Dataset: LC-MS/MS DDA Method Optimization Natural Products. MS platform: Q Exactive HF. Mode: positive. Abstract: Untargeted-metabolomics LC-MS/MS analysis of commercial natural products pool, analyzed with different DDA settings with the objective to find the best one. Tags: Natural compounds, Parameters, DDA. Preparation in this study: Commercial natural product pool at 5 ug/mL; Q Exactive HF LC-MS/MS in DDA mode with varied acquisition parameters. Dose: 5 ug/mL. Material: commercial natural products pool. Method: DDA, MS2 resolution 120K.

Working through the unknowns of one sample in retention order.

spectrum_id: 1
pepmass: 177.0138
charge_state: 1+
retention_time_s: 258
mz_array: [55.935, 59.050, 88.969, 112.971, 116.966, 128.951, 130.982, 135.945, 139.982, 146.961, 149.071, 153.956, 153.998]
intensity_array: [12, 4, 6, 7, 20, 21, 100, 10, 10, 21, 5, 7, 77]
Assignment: Likely inorganic or metal-containing ion. Estimated probability 0.80.

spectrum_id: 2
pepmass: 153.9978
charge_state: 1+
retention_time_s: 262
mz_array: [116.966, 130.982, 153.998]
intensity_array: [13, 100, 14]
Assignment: Likely inorganic or metal-containing ion. Estimated probability 0.80.

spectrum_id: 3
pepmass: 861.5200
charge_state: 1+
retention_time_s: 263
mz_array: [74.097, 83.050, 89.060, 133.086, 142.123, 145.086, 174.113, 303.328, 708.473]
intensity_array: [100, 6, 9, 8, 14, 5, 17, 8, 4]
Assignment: Fragments with one fitting formula: 174.113 C8H16NO3+, 142.123 C8H16NO+, 133.086 C6H13O3+, 89.060 C4H9O2+, 83.050 C5H7O+.

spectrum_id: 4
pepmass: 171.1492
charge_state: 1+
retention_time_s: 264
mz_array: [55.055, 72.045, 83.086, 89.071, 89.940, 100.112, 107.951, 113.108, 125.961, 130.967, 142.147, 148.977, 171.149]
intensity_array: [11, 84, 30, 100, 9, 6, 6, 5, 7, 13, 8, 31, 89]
label: ["C4H7+", "C3H6NO+ loss of C6H13N", "C6H11+ loss of C3H8N2O", "C3H9N2O+ loss of C6H10", null, "C6H14N+ loss of C3H5NO", null, "C6H13N2+ loss of C3H6O", null, null, null, null, "C9H19N2O+ (precursor)"]
Assignment: C9H19N2O+; most likely C9H18N2O as [M+H]+. No structure assigned. Estimated probability 0.88.
Candidates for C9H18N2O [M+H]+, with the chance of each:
  0.49 3-Cyclohexyl-1,1-dimethylurea, CN(C)C(=O)NC1CCCCC1
  0.51 none of these

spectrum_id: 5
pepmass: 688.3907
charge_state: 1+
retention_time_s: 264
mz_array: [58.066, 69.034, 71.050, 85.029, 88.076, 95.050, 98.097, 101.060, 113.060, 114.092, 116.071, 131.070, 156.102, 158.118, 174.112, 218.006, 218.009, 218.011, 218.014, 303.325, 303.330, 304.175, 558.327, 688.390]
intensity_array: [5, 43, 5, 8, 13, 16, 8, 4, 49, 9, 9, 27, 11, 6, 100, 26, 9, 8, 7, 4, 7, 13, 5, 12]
label: ["C3H8N+", "C4H5O+", "C4H7O+", "C4H5O2+", "C4H10NO+", "C6H7O+", "C6H12N+", "C5H9O2+", "C6H9O2+", "C6H12NO+", "C5H10NO2+", "C6H11O3+", "C8H14NO2+", "C8H16NO2+", "C8H16NO3+", "C7H6O8+•", null, null, "C3H8NO10+", null, null, "C14H26NO6+", "C28H48NO10+", "C34H58NO13+ (precursor)"]
Assignment: C34H58NO13+; most likely C34H57NO13 as [M+H]+. No structure assigned. Estimated probability 0.72.

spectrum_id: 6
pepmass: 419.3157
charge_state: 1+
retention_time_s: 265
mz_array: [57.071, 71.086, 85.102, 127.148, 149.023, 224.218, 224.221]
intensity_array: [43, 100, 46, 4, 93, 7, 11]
label: ["C4H9+", "C5H11+", "C6H13+", "C9H19+", "C8H5O3+", null, null]
Assignment: C26H43O4+; most likely C26H42O4 as [M+H]+. No structure assigned. Estimated probability 0.94.
Candidates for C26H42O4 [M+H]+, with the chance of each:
  0.30 Diisononyl phthalate, CC(C)CCCCCCOC(=O)c1ccccc1C(=O)OCCCCCCC(C)C
  0.05 Bis(3,5,5-trimethylhexyl) phthalate, CC(CCOC(=O)c1ccccc1C(=O)OCCC(C)CC(C)(C)C)CC(C)(C)C
  0.03 bis(2,4-dimethylheptyl) benzene-1,2-dicarboxylate, CCCC(C)CC(C)COC(=O)c1ccccc1C(=O)OCC(C)CC(C)CCC
  0.62 none of these

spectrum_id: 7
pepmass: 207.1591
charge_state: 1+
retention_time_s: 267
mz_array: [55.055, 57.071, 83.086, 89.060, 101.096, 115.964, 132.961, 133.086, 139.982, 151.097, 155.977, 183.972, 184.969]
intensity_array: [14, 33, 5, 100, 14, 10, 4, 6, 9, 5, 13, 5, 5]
label: ["C4H7+", "C4H9+ from *CCCC", "C6H11+", "C4H9O2+ from *CCOCCO", "C6H13O+ from *CCOCCCC", null, null, "C6H13O3+ from *CCOCCOCCO", null, "C6H15O4+ from *OCCOCCOCCO", null, null, null]
Assignment: [M+H]+ of C10H22O4, probably Triethylene glycol monobutyl ether, CCCCOCCOCCOCCO. Estimated probability 0.87.
Candidates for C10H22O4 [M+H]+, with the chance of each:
  0.87 Triethylene glycol monobutyl ether, CCCCOCCOCCOCCO
  0.13 none of these

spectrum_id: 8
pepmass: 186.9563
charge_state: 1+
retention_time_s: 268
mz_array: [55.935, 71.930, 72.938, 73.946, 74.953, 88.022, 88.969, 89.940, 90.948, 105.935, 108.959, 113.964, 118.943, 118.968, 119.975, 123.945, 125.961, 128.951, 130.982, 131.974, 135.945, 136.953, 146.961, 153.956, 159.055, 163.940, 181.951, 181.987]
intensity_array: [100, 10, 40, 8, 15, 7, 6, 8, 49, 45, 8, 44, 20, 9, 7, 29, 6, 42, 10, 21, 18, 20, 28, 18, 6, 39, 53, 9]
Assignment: Likely inorganic or metal-containing ion. Estimated probability 0.80.

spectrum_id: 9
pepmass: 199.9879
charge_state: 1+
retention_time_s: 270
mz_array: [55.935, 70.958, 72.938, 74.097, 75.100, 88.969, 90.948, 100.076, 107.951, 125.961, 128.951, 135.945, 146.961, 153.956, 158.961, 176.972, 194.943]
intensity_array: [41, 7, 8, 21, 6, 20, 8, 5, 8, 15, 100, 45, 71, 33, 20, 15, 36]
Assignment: Likely inorganic or metal-containing ion. Estimated probability 0.80.

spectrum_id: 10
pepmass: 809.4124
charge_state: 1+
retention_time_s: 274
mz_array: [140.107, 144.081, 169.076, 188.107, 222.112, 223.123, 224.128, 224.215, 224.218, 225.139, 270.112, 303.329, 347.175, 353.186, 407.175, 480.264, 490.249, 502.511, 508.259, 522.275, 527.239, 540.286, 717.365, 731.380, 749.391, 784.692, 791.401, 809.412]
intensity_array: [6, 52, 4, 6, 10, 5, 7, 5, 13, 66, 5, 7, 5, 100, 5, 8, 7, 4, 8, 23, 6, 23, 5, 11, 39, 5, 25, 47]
label: ["C8H14NO+", "C10H10N+", "C11H9N2+", "C12H14NO+", "C12H16NO3+", "C15H15N2+", "C12H18NO3+", null, null, "C15H17N2+", "C16H16NO3+", null, "C22H23N2O2+", "C21H25N2O3+", "C27H23N2O2+", "C31H34N3O2+", "C32H32N3O2+", null, "C32H34N3O3+", "C33H36N3O3+", "C28H35N2O8+", "C33H38N3O4+", "C43H49N4O6+ loss of C3H8O3", "C44H51N4O6+ loss of C2H6O3", "C44H53N4O7+ loss of C2H4O2", null, "C46H55N4O8+ loss of H2O", "C46H57N4O9+ (precursor)"]
Assignment: [M+H]+ of C46H56N4O9; a weak lead is C=CC1(O)CC2CN(CCc3c([nH]c4ccccc34)C(C(=O)OC)(c3cc4c(cc3OC)N(C)C3C(O)(C(=O)OC)C(OC(C)=O)C5(CC)C=CCN6CCC43C65)C2)C1 or something close to it. Estimated probability 0.52.
Candidates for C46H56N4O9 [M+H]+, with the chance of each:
  0.19 Leurosine, CCC12CN3CCc4c([nH]c5ccccc45)C(C(=O)OC)(c4cc5c(cc4OC)N(C)C4C(O)(C(=O)OC)C(OC(C)=O)C6(CC)C=CCN7CCC54C76)CC(C3)C1O2
  0.05 C=CC1(O)CC2CN(CCc3c([nH]c4ccccc34)C(C(=O)OC)(c3cc4c(cc3OC)N(C)C3C(O)(C(=O)OC)C(OC(C)=O)C5(CC)C=CCN6CCC43C65)C2)C1
  0.04 CCC1(O)CC2CC(C(=O)OC)(c3cc4c(cc3OC)N(C)C3C(O)(C(=O)OC)C(OC(C)=O)C5(CC)C=CCN6CCC43C65)n3c4c(c5ccccc53)CCN(C1)C42
  0.03 Catharanthamine, CCC12CC3CN(CCc4c([nH]c5ccccc45)C(C(=O)OC)(c4cc5c(cc4OC)N(C)C4C(O)(C(=O)OC)C(OC(C)=O)C6(CC)C=CCN7CCC54C76)C3O1)C2
  0.69 none of these

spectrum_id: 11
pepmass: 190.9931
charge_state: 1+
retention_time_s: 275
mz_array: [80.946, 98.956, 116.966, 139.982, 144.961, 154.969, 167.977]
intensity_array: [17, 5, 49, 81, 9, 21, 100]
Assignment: Likely inorganic or metal-containing ion. Estimated probability 0.80.

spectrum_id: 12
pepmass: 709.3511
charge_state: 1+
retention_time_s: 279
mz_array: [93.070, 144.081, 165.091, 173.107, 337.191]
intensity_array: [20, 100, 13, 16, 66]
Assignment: Fragments with one fitting formula: 173.107 C11H13N2+, 144.081 C10H10N+, 93.070 C7H9+.

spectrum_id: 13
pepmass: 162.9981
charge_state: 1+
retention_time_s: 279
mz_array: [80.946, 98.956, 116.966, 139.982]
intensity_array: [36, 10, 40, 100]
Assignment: Likely inorganic or metal-containing ion. Estimated probability 0.80.

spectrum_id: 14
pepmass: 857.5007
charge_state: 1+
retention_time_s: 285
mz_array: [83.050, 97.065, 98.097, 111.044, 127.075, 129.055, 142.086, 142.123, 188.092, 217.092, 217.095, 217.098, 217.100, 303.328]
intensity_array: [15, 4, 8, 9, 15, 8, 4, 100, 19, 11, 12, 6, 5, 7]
label: ["C5H7O+", "C6H9O+", "C6H12N+", "C6H7O2+", "C7H11O2+", "C6H9O3+", "C7H12NO2+", "C8H16NO+", "C8H14NO4+", null, null, null, null, null]
Assignment: Ion formula probably C43H73N2O15+. Likely class: Organooxygen compounds. Estimated probability 0.74.

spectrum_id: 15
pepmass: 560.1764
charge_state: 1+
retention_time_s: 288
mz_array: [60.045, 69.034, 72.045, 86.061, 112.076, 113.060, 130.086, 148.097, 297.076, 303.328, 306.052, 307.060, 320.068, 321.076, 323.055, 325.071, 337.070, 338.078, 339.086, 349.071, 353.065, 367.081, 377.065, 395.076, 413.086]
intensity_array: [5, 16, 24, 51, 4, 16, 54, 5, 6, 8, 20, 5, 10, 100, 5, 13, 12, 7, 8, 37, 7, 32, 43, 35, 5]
label: ["C2H6NO+", "C4H5O+", "C3H6NO+", "C4H8NO+", "C6H10NO+", "C6H9O2+", "C6H12NO2+", "C6H14NO3+", "C17H13O5+", null, "C18H10O5+•", "C18H11O5+", "C19H12O5+•", "C19H13O5+", "C18H11O6+", "C18H13O6+", "C19H13O6+", null, "C19H15O6+", "C20H13O6+", "C19H13O7+", "C20H15O7+", null, "C21H15O8+", "C21H17O9+"]
Assignment: [M+H]+ of C27H29NO12; a weak lead is COc1cccc2c1C(=O)c1c(O)c3c(c(O)c1C2=O)CC(O)(C(=O)C(O)O)CC3OC1CC(N)C(O)C(C)O1 or something close to it. Estimated probability 0.52.
Candidates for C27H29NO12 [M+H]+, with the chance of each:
  0.23 COc1cccc2c1C(=O)c1c(O)c3c(c(O)c1C2=O)CC(O)(C(=O)C(O)O)CC3OC1CC(N)C(O)C(C)O1
  0.04 COc1cccc2c1C(=O)c1c(O)c3c(c(O)c1C2=O)CC(O)(C(=O)CO)CC3(O)OC1CC(N)C(O)C(C)O1
  0.73 none of these

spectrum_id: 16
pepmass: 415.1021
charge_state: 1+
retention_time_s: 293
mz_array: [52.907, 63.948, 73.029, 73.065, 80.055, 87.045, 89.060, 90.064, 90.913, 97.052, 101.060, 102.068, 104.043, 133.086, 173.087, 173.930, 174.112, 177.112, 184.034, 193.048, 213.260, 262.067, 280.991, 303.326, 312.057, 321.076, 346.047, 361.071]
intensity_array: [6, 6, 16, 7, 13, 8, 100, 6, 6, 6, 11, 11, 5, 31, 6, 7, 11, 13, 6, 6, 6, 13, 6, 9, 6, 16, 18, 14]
label: [null, null, "C3H5O2+", "C4H9O+", null, "C4H7O2+", "C4H9O2+", null, null, null, "C5H9O2+", null, null, null, null, null, null, null, null, null, null, null, null, null, null, "C19H13O5+ loss of C2H6O4", null, "C21H13O6+ loss of 3 H2O"]
Assignment: Ion formula probably C21H19O9+. Estimated probability 0.66.
Candidates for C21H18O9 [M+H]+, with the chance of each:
  0.34 Adriamycinone, COc1cccc2c1C(=O)c1c(O)c3c(c(O)c1C2=O)CC(O)(C(=O)CO)CC3O
  0.03 COC(=O)C1(O)Cc2c(O)c3c(c(O)c2C(O)C1)C(=O)c1c(OC)cccc1C3=O
  0.63 none of these

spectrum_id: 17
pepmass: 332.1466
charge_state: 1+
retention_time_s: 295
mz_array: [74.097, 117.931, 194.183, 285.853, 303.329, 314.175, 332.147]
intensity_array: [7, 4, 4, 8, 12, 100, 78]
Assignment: Composition C16H23NNaO5+; not identified further. Another ion of the same compound would help confirm this. Much of the strong signal is not assigned to this ion.

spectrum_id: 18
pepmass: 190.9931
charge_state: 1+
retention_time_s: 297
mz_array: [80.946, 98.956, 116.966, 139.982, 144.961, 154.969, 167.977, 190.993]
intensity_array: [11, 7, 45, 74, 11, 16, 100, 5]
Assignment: Likely inorganic or metal-containing ion. Estimated probability 0.80.

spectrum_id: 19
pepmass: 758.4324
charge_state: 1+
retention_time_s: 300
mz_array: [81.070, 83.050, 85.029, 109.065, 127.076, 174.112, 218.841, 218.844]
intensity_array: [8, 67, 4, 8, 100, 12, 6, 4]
label: ["C6H9+", "C5H7O+", "C4H5O2+", "C7H9O+", "C7H11O2+", "C8H16NO3+", null, null]
Assignment: [M+H]+ of C38H63NO14; a weak lead is CCC(=O)OC1C=CC=CCC(C)OC(=O)CC(O)C(OC)C(OC2OC(C)C(OC3CC(C)(O)C(O)C(C)O3)C(N(C)C)C2O)C(CC=O)CC1C or something close to it. Estimated probability 0.52.
Candidates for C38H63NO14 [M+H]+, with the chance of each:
  0.16 Leucomycin A7, CCC(=O)OC1C(C)OC(OC2C(C)OC(OC3C(CC=O)CC(C)C(O)C=CC=CCC(C)OC(=O)CC(O)C3OC)C(O)C2N(C)C)CC1(C)O
  0.03 CCC(=O)OC1C=CC=CCC(C)OC(=O)CC(O)C(OC)C(OC2OC(C)C(OC3CC(C)(O)C(O)C(C)O3)C(N(C)C)C2O)C(CC=O)CC1C
  0.81 none of these
